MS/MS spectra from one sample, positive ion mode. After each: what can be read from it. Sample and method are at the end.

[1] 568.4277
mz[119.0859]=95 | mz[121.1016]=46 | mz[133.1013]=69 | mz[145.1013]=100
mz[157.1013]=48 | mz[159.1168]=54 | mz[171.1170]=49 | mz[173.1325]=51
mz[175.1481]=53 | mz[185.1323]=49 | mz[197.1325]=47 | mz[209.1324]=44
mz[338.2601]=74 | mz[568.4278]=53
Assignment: Small ions: 173.1325 C13H17+, 171.1170 C13H15+, 159.1168 C12H15+, 157.1013 C12H13+, 145.1013 C11H13+, 133.1013 C10H13+, 121.1016 C9H13+, 119.0859 C9H11+. Ranked ion formulas (unconfirmed): C36H59NO2P+ (100% of fragment height). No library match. Elutes at 456 s.

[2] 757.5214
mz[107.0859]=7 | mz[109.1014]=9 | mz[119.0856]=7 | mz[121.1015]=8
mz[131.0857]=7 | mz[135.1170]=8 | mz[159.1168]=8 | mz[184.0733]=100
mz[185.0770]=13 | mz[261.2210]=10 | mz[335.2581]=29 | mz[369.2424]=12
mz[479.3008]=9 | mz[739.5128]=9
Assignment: Small ions: 159.1168 C12H15+, 135.1170 C10H15+, 131.0857 C10H11+, 121.1015 C9H13+, 119.0856 C9H11+, 109.1014 C8H13+, 107.0859 C8H11+. Ranked ion formulas (unconfirmed): C45H73O9+ (95% of fragment height). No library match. Elutes at 459 s.

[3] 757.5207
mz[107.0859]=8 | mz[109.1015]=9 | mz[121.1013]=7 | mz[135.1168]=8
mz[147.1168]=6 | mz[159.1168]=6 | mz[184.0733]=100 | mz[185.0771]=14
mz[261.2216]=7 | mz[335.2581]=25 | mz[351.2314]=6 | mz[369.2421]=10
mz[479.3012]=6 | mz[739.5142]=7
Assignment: Small ions: 159.1168 C12H15+, 147.1168 C11H15+, 135.1168 C10H15+, 121.1013 C9H13+, 109.1015 C8H13+, 107.0859 C8H11+. No formula scored well. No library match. Elutes at 462 s.

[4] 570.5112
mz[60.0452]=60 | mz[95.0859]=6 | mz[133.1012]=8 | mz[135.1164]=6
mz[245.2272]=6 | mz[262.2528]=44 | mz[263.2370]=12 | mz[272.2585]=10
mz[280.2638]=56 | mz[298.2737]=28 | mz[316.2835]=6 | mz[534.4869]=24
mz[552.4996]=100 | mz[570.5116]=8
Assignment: Ion C34H68NO5+, likely [M+H]+ of C34H67NO5; structure open. (p = 0.99). Elutes at 449 s.
Peaks:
- m/z 60.0452 C2H6NO+
- m/z 95.0859 C7H11+
- m/z 133.1012 C10H13+
- m/z 135.1164 C10H15+
- m/z 245.2272 C18H29+
- m/z 262.2528 C18H32N+
- m/z 263.2370 C18H31O+
- m/z 272.2585 C16H34NO2+
- m/z 280.2638 C18H34NO+
- m/z 298.2737 C18H36NO2+
- m/z 316.2835 C18H38NO3+
- m/z 534.4869 C34H64NO3+ (loss of 2 H2O)
- m/z 552.4996 C34H66NO4+ (loss of H2O)
- m/z 570.5116 precursor

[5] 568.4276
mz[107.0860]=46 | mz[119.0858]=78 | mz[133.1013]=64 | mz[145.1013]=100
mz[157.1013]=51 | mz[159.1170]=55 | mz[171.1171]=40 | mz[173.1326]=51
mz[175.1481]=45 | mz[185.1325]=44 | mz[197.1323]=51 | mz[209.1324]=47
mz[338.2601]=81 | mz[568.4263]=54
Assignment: Small ions: 173.1326 C13H17+, 171.1171 C13H15+, 159.1170 C12H15+, 157.1013 C12H13+, 145.1013 C11H13+, 133.1013 C10H13+, 119.0858 C9H11+, 107.0860 C8H11+. Ranked ion formulas (unconfirmed): C36H59NO2P+ (100% of fragment height). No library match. Elutes at 454 s.

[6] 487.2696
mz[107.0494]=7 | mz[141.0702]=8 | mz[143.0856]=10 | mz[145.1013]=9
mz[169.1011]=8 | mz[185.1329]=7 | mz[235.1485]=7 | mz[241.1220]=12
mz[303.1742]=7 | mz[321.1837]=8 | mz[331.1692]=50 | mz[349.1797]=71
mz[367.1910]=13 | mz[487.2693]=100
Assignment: Small ions: 169.1011 C13H13+, 145.1013 C11H13+, 143.0856 C11H11+, 141.0702 C11H9+, 107.0494 C7H7O+. No formula scored well. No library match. Elutes at 443 s.

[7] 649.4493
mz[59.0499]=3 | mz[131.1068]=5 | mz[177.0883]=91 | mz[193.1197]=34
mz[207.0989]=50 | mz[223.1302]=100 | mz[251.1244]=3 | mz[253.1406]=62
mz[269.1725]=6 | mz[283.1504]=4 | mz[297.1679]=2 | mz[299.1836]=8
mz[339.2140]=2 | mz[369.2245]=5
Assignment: Best ion formula, uncertain: C32H66NaO11+. Another ion of the same compound would help confirm this. (p = 0.60). Elutes at 457 s.
Peaks:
- m/z 131.1068 C7H15O2+
- m/z 269.1725 C13H26NaO4+
- m/z 299.1836 C14H28NaO5+

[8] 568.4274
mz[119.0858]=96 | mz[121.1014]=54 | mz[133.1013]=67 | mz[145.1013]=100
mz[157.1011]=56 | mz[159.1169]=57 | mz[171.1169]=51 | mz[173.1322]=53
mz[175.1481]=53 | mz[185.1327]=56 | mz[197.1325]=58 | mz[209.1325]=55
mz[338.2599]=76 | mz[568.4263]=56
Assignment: Small ions: 173.1322 C13H17+, 171.1169 C13H15+, 159.1169 C12H15+, 157.1011 C12H13+, 145.1013 C11H13+, 133.1013 C10H13+, 121.1014 C9H13+, 119.0858 C9H11+. Ranked ion formulas (unconfirmed): C36H59NO2P+ (100% of fragment height). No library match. Elutes at 457 s.

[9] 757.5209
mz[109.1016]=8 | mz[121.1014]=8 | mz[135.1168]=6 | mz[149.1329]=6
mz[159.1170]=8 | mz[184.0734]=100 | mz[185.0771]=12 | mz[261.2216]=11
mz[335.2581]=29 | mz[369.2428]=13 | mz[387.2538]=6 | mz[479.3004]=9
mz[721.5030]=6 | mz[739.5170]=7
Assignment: Small ions: 159.1170 C12H15+, 149.1329 C11H17+, 135.1168 C10H15+, 121.1014 C9H13+, 109.1016 C8H13+. Ranked ion formulas (unconfirmed): C45H73O9+ (95% of fragment height). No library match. Elutes at 456 s.

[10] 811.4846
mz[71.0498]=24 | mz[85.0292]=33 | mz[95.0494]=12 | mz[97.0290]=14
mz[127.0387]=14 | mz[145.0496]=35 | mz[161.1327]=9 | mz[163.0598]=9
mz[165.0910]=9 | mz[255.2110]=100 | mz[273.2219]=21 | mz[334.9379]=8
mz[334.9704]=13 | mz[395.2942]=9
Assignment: Small ions: 161.1327 C12H17+, 97.0290 C5H5O2+, 95.0494 C6H7O+, 85.0292 C4H5O2+, 71.0498 C4H7O+. No formula scored well. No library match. Elutes at 447 s.

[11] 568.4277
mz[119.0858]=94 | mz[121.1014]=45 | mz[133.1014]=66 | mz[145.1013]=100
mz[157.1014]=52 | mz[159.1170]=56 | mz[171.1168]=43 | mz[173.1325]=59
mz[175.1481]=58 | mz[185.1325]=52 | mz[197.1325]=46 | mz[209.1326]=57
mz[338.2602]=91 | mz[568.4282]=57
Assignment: Small ions: 173.1325 C13H17+, 171.1168 C13H15+, 159.1170 C12H15+, 157.1014 C12H13+, 145.1013 C11H13+, 133.1014 C10H13+, 121.1014 C9H13+, 119.0858 C9H11+. Ranked ion formulas (unconfirmed): C36H59NO2P+ (100% of fragment height). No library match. Elutes at 453 s.

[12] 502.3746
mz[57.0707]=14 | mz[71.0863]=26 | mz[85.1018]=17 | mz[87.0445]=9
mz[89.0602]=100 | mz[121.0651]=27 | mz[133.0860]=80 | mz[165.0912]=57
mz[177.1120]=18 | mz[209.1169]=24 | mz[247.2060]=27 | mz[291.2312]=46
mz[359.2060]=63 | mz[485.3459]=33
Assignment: Tentatively CCCCCCCCCc1ccc(OCCOCCOCCOCCOCCOCCO)cc1 or a related isomer (C27H48O7, [M+NH4]+). Likely class: Benzene and substituted derivatives. (p = 0.51). Elutes at 441 s.
Chance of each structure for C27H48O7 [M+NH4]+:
- CCCCCCC(C)(C)c1ccc(OCCOCCOCCOCCOCCOCCO)cc1 (0.21)
- CCCCCCCCCc1ccc(OCCOCCOCCOCCOCCOCCO)cc1 (0.14)
- none of these (0.65)
Peaks:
- m/z 57.0707 C4H9+
- m/z 71.0863 C5H11+
- m/z 85.1018 C6H13+
- m/z 87.0445 C4H7O2+
- m/z 121.0651 C8H9O+
- m/z 165.0912 C10H13O2+
- m/z 209.1169 C12H17O3+
- m/z 247.2060 C17H27O+
- m/z 359.2060 C18H31O7+
- m/z 485.3459 C27H49O7+ (loss of NH3)

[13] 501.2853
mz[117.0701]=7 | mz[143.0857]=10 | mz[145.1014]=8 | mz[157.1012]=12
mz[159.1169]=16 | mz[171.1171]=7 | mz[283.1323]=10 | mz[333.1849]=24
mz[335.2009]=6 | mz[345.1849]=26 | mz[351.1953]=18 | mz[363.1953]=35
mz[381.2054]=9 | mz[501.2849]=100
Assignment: Best ion formula, uncertain: C29H41O7+. A better scan would help confirm this. (p = 0.76). Elutes at 443 s.
Peaks:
- m/z 117.0701 C9H9+
- m/z 143.0857 C11H11+
- m/z 145.1014 C11H13+
- m/z 157.1012 C12H13+
- m/z 159.1169 C12H15+
- m/z 171.1171 C13H15+
- m/z 283.1323 C18H19O3+
- m/z 335.2009 C23H27O2+
- m/z 351.1953 C23H27O3+
- m/z 381.2054 C24H29O4+
- m/z 501.2849 precursor

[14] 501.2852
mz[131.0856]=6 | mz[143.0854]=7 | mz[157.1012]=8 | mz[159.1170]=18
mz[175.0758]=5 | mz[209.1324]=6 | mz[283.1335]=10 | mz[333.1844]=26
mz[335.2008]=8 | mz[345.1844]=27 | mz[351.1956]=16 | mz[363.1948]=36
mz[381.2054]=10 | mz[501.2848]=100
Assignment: Best ion formula, uncertain: C29H41O7+. A better scan would help confirm this. (p = 0.72). Elutes at 444 s.
Peaks:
- m/z 131.0856 C10H11+
- m/z 143.0854 C11H11+
- m/z 157.1012 C12H13+
- m/z 159.1170 C12H15+
- m/z 175.0758 C11H11O2+
- m/z 209.1324 C16H17+
- m/z 283.1335 C18H19O3+
- m/z 335.2008 C23H27O2+
- m/z 351.1956 C23H27O3+
- m/z 381.2054 C24H29O4+
- m/z 501.2848 precursor

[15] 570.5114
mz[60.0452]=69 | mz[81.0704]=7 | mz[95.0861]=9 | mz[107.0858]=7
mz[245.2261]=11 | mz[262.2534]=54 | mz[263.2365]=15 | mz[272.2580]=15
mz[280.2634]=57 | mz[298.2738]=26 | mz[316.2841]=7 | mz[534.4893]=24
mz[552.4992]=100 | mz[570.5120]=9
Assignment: Ion C34H68NO5+, likely [M+H]+ of C34H67NO5; structure open. (p = 0.98). Elutes at 448 s.
Peaks:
- m/z 60.0452 C2H6NO+
- m/z 81.0704 C6H9+
- m/z 95.0861 C7H11+
- m/z 107.0858 C8H11+
- m/z 245.2261 C18H29+
- m/z 262.2534 C18H32N+
- m/z 263.2365 C18H31O+
- m/z 272.2580 C16H34NO2+
- m/z 280.2634 C18H34NO+
- m/z 298.2738 C18H36NO2+
- m/z 316.2841 C18H38NO3+
- m/z 534.4893 C34H64NO3+ (loss of 2 H2O)
- m/z 552.4992 C34H66NO4+ (loss of H2O)
- m/z 570.5120 precursor

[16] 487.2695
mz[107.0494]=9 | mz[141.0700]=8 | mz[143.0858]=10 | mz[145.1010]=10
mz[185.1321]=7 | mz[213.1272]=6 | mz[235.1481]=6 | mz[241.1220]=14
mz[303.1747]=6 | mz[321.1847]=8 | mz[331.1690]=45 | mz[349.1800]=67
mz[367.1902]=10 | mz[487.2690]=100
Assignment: Small ions: 145.1010 C11H13+, 143.0858 C11H11+, 141.0700 C11H9+, 107.0494 C7H7O+. No formula scored well. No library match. Elutes at 444 s.

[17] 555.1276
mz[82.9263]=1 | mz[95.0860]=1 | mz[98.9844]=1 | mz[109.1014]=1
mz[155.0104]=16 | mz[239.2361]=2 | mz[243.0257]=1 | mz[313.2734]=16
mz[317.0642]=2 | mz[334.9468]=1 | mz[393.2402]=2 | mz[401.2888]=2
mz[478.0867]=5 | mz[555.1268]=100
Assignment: Best ion formula, uncertain: C31H23O10+. A better scan would help confirm this. Elutes at 449 s.

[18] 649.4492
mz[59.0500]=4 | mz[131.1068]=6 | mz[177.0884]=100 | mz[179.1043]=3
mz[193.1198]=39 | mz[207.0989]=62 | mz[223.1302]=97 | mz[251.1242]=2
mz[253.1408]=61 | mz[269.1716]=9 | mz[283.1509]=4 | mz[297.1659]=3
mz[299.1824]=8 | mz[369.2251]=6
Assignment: Ion C32H66NaO11+, likely [M+Na]+ of C32H66O11; structure open. Another ion of the same compound would help confirm this. (p = 0.75). Elutes at 459 s.
Peaks:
- m/z 131.1068 C7H15O2+
- m/z 269.1716 C13H26NaO4+
- m/z 299.1824 C14H28NaO5+

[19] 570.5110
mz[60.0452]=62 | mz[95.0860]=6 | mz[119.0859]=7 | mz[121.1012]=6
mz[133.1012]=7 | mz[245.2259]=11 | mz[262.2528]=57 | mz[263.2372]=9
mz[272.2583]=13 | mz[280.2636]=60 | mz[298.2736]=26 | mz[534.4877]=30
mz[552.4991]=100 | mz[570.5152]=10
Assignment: Ion C34H68NO5+, likely [M+H]+ of C34H67NO5; structure open. (p = 1.00). Elutes at 454 s.
Peaks:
- m/z 60.0452 C2H6NO+
- m/z 95.0860 C7H11+
- m/z 119.0859 C9H11+
- m/z 121.1012 C9H13+
- m/z 133.1012 C10H13+
- m/z 245.2259 C18H29+
- m/z 262.2528 C18H32N+
- m/z 263.2372 C18H31O+
- m/z 272.2583 C16H34NO2+
- m/z 280.2636 C18H34NO+
- m/z 298.2736 C18H36NO2+
- m/z 534.4877 C34H64NO3+ (loss of 2 H2O)
- m/z 552.4991 C34H66NO4+ (loss of H2O)
- m/z 570.5152 precursor

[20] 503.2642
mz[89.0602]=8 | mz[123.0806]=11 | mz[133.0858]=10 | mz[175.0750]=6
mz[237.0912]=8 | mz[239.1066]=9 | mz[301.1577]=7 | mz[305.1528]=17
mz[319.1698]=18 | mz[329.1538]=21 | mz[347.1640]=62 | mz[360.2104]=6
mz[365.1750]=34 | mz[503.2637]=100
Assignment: Small ions: 123.0806 C8H11O+, 89.0602 C4H9O2+. No formula scored well. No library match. Elutes at 445 s.

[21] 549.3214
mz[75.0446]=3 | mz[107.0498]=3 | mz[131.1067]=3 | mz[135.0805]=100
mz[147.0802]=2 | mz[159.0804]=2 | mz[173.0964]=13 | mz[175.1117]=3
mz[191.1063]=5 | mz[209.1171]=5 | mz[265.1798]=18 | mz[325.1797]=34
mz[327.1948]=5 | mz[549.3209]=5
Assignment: Best ion formula, uncertain: C34H45O6+. (p = 0.54). Elutes at 452 s.
Peaks:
- m/z 135.0805 C9H11O+
- m/z 173.0964 C12H13O+
- m/z 191.1063 C12H15O2+
- m/z 209.1171 C12H17O3+
- m/z 265.1798 C16H25O3+
- m/z 325.1797 C21H25O3+
- m/z 327.1948 C21H27O3+
- m/z 549.3209 precursor

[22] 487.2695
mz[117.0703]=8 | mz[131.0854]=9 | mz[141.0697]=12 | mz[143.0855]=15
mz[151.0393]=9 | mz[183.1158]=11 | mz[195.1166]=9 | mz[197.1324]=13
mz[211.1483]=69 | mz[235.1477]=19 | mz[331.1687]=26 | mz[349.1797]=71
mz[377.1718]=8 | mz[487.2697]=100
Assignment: Best ion formula, uncertain: C28H39O7+. (p = 0.57). Elutes at 448 s.
Peaks:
- m/z 117.0703 C9H9+
- m/z 131.0854 C10H11+
- m/z 141.0697 C11H9+
- m/z 143.0855 C11H11+
- m/z 151.0393 C8H7O3+
- m/z 195.1166 C15H15+
- m/z 197.1324 C15H17+
- m/z 211.1483 C16H19+
- m/z 235.1477 C18H19+
- m/z 487.2697 precursor

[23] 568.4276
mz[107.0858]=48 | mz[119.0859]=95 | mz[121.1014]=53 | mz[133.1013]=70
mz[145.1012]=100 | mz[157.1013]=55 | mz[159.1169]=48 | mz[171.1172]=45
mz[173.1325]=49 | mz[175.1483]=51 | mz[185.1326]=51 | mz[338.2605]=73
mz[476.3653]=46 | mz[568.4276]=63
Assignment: Small ions: 173.1325 C13H17+, 171.1172 C13H15+, 159.1169 C12H15+, 157.1013 C12H13+, 145.1012 C11H13+, 133.1013 C10H13+, 121.1014 C9H13+, 119.0859 C9H11+, 107.0858 C8H11+. Ranked ion formulas (unconfirmed): C36H59NO2P+ (100% of fragment height). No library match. Elutes at 458 s.

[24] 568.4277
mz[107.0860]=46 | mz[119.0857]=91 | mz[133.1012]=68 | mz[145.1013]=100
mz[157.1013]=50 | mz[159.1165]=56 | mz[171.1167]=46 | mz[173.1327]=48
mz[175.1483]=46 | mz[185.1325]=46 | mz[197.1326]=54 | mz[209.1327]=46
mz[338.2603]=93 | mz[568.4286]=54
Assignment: Small ions: 173.1327 C13H17+, 171.1167 C13H15+, 159.1165 C12H15+, 157.1013 C12H13+, 145.1013 C11H13+, 133.1012 C10H13+, 119.0857 C9H11+, 107.0860 C8H11+. Ranked ion formulas (unconfirmed): C36H59NO2P+ (100% of fragment height). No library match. Elutes at 450 s.

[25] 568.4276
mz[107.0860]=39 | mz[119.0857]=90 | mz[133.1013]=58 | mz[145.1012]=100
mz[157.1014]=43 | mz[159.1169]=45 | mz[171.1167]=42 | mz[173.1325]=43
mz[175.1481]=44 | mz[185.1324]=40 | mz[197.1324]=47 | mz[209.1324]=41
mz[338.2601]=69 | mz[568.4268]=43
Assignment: Small ions: 173.1325 C13H17+, 171.1167 C13H15+, 159.1169 C12H15+, 157.1014 C12H13+, 145.1012 C11H13+, 133.1013 C10H13+, 119.0857 C9H11+, 107.0860 C8H11+. Ranked ion formulas (unconfirmed): C36H59NO2P+ (100% of fragment height). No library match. Elutes at 452 s.

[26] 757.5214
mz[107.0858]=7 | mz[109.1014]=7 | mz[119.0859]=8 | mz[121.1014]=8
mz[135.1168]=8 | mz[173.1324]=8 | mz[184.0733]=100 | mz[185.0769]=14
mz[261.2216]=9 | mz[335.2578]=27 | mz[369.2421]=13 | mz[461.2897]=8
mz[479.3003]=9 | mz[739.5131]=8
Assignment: Small ions: 173.1324 C13H17+, 135.1168 C10H15+, 121.1014 C9H13+, 119.0859 C9H11+, 109.1014 C8H13+, 107.0858 C8H11+. Ranked ion formulas (unconfirmed): C45H73O9+ (94% of fragment height). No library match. Elutes at 460 s.

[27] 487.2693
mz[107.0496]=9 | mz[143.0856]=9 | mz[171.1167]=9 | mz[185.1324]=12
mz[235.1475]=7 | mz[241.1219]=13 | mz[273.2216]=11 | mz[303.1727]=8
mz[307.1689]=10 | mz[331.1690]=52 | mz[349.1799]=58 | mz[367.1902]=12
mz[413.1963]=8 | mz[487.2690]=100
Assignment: Small ions: 171.1167 C13H15+, 143.0856 C11H11+, 107.0496 C7H7O+. No formula scored well. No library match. Elutes at 450 s.

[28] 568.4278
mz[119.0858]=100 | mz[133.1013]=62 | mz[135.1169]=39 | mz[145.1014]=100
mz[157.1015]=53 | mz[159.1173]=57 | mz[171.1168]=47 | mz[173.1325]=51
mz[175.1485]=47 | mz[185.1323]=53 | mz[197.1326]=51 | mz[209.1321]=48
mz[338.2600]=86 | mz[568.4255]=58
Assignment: Small ions: 173.1325 C13H17+, 171.1168 C13H15+, 159.1173 C12H15+, 157.1015 C12H13+, 145.1014 C11H13+, 135.1169 C10H15+, 133.1013 C10H13+, 119.0858 C9H11+. Ranked ion formulas (unconfirmed): C36H59NO2P+ (100% of fragment height). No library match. Elutes at 449 s.

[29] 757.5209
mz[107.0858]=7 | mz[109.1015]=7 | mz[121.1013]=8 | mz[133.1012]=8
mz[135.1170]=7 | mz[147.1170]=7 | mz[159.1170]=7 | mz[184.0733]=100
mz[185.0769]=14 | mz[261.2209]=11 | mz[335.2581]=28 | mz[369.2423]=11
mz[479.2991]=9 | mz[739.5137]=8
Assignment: Small ions: 159.1170 C12H15+, 147.1170 C11H15+, 135.1170 C10H15+, 133.1012 C10H13+, 121.1013 C9H13+, 109.1015 C8H13+, 107.0858 C8H11+. No formula scored well. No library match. Elutes at 461 s.

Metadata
Sample origin: Gaultheria procumbens
Instrument: Orbitrap Fusion
Study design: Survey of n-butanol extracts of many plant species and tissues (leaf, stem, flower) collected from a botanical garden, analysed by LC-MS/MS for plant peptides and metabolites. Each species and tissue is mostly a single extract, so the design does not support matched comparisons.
Sample: setting: botanical garden, adult live plants; material: leaf
Dataset: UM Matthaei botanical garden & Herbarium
